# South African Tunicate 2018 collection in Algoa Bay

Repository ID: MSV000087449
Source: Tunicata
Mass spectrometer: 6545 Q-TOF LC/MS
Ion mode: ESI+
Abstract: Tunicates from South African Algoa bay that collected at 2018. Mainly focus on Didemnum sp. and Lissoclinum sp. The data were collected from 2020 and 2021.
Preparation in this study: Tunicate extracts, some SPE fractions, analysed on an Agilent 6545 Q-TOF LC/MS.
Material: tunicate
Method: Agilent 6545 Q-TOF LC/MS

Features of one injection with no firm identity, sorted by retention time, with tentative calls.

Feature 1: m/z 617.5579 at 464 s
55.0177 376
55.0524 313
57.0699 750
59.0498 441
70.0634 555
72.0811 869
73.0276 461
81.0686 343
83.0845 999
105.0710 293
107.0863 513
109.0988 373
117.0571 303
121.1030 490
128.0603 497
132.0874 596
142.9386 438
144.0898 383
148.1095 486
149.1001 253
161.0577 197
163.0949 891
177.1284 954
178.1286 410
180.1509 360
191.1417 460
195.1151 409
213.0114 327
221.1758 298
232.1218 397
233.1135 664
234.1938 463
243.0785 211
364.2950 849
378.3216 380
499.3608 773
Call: C37H74N2NaO3+; most likely C37H74N2O3 as [M+Na]+. No structure assigned. Likely class: Sphingolipids. This ion alone may not settle the call.
Peaks:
- 148.1095 C8H15NNa+
- 117.0571 C8H7N+•
- 107.0863 C8H11+
- 83.0845 C6H11+
- 73.0276 C3H5O2+
- 72.0811 C4H10N+
- 59.0498 C3H7O+
- 57.0699 C4H9+
- 55.0177 C3H3O+

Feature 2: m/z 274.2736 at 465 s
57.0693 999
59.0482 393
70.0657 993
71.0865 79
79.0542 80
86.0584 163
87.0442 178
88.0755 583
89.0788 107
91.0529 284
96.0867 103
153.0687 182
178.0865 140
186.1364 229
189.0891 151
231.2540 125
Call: C16H36NO2+; most likely C16H35NO2 as [M+H]+. No structure assigned. This scan alone may not settle the call.
Peaks:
- 88.0755 C4H10NO+
- 87.0442 C4H7O2+
- 79.0542 C6H7+
- 70.0657 C4H8N+
- 59.0482 C3H7O+
- 57.0693 C4H9+
Structure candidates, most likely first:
- Lauryldiethanolamine, CCCCCCCCCCCCN(CCO)CCO as [M+H]+: 39%
- Palmitic acid, CCCCCCCCCCCCCCCC(=O)O as [M+NH4]+: 9%
- other: 52%

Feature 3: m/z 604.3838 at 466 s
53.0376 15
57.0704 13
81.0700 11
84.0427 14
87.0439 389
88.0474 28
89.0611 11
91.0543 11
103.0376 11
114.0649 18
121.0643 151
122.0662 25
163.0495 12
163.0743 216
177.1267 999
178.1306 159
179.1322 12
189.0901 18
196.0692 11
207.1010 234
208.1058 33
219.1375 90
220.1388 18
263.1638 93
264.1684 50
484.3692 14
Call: Likely Cc1cc(CCC(=O)OCCOCCOCCOC(=O)CCc2cc(C)c(O)c(C(C)(C)C)c2)cc(C(C)(C)C)c1O (C34H50O8, [M+NH4]+). Likely class: Benzene and substituted derivatives.
Peaks:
- 263.1638 C16H23O3+ (*CCOC(=O)CCc1cc(C)c(O)c(C(C)(C)C)c1)
- 219.1375 C14H19O2+ (*C(=O)CCc1cc(C)c(O)c(C(C)(C)C)c1)
- 207.1010 C12H15O3+
- 177.1267 C12H17O+ (*Cc1cc(C)c(O)c(C(C)(C)C)c1)
- 163.0743 C10H11O2+
- 121.0643 C8H9O+
- 87.0439 C4H7O2+
Structure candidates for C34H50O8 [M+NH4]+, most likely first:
- Cc1cc(CCC(=O)OCCOCCOCCOC(=O)CCc2cc(C)c(O)c(C(C)(C)C)c2)cc(C(C)(C)C)c1O: 84%
- other: 16%

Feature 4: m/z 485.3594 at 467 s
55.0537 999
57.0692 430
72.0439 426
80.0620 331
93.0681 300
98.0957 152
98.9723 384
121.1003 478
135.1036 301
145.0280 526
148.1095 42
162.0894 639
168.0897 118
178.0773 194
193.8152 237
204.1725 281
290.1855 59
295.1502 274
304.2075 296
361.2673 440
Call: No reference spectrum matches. No formula scored well. By mass alone: 121.1003 C9H13+, 98.0957 C6H12N+, 72.0439 C3H6NO+, 57.0692 C4H9+, 55.0537 C4H7+.

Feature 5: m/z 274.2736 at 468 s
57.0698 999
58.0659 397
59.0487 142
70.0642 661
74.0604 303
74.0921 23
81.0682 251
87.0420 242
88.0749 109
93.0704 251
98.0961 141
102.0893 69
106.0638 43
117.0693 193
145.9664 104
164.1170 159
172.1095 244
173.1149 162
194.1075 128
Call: C16H36NO2+; most likely C16H35NO2 as [M+H]+. No structure assigned.
Peaks:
- 98.0961 C6H12N+
- 93.0704 C7H9+
- 88.0749 C4H10NO+
- 74.0604 C3H8NO+
- 70.0642 C4H8N+
- 59.0487 C3H7O+
- 58.0659 C3H8N+
- 57.0698 C4H9+
Structure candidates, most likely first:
- Lauryldiethanolamine, CCCCCCCCCCCCN(CCO)CCO as [M+H]+: 30%
- Palmitic acid, CCCCCCCCCCCCCCCC(=O)O as [M+NH4]+: 9%
- 3-[decyl(3-hydroxypropyl)amino]propan-1-ol, CCCCCCCCCCN(CCCO)CCCO as [M+H]+: 5%
- other: 56%

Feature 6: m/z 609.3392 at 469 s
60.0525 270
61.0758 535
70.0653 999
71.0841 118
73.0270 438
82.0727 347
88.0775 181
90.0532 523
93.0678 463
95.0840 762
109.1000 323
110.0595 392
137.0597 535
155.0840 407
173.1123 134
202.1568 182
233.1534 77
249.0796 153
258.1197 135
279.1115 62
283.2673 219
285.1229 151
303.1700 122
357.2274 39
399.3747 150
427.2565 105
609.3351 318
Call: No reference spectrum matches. No formula scored well. By mass alone: 70.0653 C4H8N+, 61.0758 C2H9N2+. Commonly read as 70.0653 (proline immonium), though other structures fit.

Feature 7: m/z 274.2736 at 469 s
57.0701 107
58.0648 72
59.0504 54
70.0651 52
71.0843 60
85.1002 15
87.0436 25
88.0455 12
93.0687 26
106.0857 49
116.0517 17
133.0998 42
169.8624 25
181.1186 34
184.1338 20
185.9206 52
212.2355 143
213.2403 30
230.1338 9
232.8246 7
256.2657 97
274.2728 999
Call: C16H36NO2+; most likely C16H35NO2 as [M+H]+. No structure assigned.

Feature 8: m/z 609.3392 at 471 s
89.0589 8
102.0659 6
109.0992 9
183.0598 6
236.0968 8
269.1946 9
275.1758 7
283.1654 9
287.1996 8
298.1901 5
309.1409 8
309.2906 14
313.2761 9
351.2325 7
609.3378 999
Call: Ion formula probably C34H50NaO8+. This scan alone may not settle the call.

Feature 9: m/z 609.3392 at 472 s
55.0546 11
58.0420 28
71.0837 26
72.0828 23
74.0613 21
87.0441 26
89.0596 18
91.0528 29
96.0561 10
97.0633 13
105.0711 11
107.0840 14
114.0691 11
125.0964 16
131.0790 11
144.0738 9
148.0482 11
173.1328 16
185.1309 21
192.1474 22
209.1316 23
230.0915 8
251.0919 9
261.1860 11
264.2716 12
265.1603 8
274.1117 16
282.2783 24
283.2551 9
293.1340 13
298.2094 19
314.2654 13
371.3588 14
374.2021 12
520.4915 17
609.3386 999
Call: Ion formula probably C34H50NaO8+.

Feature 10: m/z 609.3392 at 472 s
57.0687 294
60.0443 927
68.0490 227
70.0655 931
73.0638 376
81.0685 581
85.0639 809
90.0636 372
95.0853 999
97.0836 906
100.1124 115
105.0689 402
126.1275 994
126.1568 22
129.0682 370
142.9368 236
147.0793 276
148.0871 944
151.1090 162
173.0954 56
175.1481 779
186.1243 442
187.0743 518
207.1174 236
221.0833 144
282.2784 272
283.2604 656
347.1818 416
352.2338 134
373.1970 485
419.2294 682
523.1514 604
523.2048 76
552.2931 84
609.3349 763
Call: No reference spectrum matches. No formula scored well. By mass alone: 126.1275 C8H16N+, 100.1124 C6H14N+, 95.0853 C7H11+, 70.0655 C4H8N+, 68.0490 C4H6N+, 60.0443 C2H6NO+. Commonly read as 70.0655 (proline immonium), though other structures fit.

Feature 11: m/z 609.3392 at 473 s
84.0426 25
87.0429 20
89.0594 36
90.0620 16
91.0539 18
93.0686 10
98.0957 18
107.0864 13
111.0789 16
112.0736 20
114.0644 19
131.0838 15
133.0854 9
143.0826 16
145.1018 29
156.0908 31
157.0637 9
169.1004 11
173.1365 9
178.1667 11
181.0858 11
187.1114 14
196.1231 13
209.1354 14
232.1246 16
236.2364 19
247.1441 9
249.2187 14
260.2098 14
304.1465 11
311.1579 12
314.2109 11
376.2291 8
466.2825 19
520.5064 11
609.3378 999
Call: Ion formula probably C34H50NaO8+. This scan alone may not settle the call.
Peaks:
- 609.3378 C34H50NaO8+ (precursor)
- 304.1465 C21H20O2+•
- 249.2187 C15H30NaO+
- 232.1246 C18H16+•
- 187.1114 C13H15O+
- 181.0858 C10H13O3+
- 169.1004 C13H13+
- 157.0637 C11H9O+
- 145.1018 C11H13+
- 111.0789 C5H12NaO+
- 107.0864 C8H11+
- 91.0539 C7H7+

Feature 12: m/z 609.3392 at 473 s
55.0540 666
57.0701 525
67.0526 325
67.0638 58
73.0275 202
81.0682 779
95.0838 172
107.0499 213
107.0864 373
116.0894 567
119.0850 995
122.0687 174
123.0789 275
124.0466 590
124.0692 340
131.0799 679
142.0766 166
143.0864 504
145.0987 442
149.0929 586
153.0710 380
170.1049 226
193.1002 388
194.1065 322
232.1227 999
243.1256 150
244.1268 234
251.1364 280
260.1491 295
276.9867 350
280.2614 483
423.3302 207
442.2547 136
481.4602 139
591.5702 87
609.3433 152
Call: Ion formula probably C34H50NaO8+.
Peaks:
- 609.3433 C34H50NaO8+ (precursor)
- 193.1002 C15H13+
- 149.0929 C8H14NaO+
- 143.0864 C11H11+
- 142.0766 C11H10+•
- 123.0789 C6H12NaO+
- 119.0850 C9H11+
- 107.0864 C8H11+
- 107.0499 C7H7O+
- 73.0275 C3H5O2+
- 57.0701 C4H9+
- 55.0540 C4H7+

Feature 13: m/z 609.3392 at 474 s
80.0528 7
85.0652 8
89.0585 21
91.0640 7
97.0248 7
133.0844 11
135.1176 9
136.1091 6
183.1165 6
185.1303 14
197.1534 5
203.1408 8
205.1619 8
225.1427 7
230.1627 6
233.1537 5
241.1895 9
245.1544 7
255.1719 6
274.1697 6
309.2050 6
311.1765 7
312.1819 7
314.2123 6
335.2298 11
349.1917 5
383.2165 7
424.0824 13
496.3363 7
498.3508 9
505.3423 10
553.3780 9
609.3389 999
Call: Ion formula probably C34H50NaO8+. This scan alone may not settle the call.

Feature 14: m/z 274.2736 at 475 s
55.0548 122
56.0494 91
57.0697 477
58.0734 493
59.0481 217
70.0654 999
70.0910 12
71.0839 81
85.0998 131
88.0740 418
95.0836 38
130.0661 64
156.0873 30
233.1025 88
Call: [M+H]+ of C16H35NO2; a weak lead is Lauryldiethanolamine, CCCCCCCCCCCCN(CCO)CCO or something close to it. This scan alone may not settle the call.
Peaks:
- 70.0654 C4H8N+
- 59.0481 C3H7O+
- 57.0697 C4H9+
- 56.0494 C3H6N+
- 55.0548 C4H7+
Structure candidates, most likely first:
- Lauryldiethanolamine, CCCCCCCCCCCCN(CCO)CCO as [M+H]+: 39%
- Palmitic acid, CCCCCCCCCCCCCCCC(=O)O as [M+NH4]+: 7%
- other: 54%

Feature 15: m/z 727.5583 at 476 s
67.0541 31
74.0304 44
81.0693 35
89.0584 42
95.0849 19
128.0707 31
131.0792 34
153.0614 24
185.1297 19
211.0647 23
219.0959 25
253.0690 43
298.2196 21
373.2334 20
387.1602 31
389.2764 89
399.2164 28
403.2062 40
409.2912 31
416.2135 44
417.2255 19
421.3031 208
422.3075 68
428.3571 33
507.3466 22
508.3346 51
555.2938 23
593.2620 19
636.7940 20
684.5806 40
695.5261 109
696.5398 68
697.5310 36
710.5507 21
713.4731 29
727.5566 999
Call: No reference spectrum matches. No formula scored well. By mass alone: 128.0707 C6H10NO2+, 95.0849 C7H11+, 81.0693 C6H9+, 67.0541 C5H7+.

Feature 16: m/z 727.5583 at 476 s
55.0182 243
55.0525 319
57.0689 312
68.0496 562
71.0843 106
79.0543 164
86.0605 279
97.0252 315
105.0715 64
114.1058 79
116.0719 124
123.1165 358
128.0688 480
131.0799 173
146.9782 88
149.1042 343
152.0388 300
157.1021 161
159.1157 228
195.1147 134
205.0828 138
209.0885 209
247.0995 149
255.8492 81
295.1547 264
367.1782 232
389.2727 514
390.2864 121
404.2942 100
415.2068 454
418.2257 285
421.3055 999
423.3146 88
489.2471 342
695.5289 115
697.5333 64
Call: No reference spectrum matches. No formula scored well. Losses from the precursor: CH4O to 695.5289. By mass alone: 123.1165 C9H15+, 86.0605 C4H8NO+, 79.0543 C6H7+, 68.0496 C4H6N+, 57.0689 C4H9+, 55.0182 C3H3O+.
